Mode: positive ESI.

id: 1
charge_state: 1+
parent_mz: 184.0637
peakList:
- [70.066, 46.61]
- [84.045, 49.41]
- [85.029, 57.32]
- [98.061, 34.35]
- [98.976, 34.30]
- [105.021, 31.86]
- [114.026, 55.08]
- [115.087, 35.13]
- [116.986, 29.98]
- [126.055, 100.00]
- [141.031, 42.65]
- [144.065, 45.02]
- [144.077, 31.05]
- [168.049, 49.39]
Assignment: Ion formula probably C5H14NO4S+. This ion alone may not settle the call. Much of the strong signal is not assigned to this ion. It comes off at 1.1 min.

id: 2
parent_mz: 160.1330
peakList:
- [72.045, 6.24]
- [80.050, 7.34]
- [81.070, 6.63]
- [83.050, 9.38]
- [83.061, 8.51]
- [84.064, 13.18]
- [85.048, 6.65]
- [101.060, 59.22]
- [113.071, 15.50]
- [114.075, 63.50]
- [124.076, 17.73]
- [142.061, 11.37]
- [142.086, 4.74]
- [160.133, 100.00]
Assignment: Ion formula probably C8H18NO2+. It comes off at 1.2 min.

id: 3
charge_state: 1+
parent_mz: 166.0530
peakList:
- [74.024, 100.00, "C2H4NO2+ (loss of C3H8OS)"]
- [74.061, 3.50]
- [75.027, 21.53]
- [102.055, 19.37, "C4H8NO2+ (*CCC(N)C(=O)O)"]
- [149.027, 15.47, "C5H9O3S+ (loss of NH3)"]
- [166.053, 8.37, "C5H12NO3S+ precursor"]
Assignment: [M+H]+ of C5H11NO3S, probably Methionine sulfoxide, C[S+]([O-])CCC(N)C(=O)O. Likely class: Carboxylic acids and derivatives. It comes off at 1.2 min.
Structure candidates for C5H11NO3S [M+H]+, most likely first: Methionine sulfoxide, C[S+]([O-])CCC(N)C(=O)O: 0.85; none of these: 0.15

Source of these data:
Species: Streptomyces scabies
Acquired on: Q Exactive
Study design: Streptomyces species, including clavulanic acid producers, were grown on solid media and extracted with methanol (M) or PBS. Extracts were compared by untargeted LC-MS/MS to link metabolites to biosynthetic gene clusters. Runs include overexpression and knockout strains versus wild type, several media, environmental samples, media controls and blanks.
Sample metadata: extract: methanol; genotype: knockout; medium: OBA
Data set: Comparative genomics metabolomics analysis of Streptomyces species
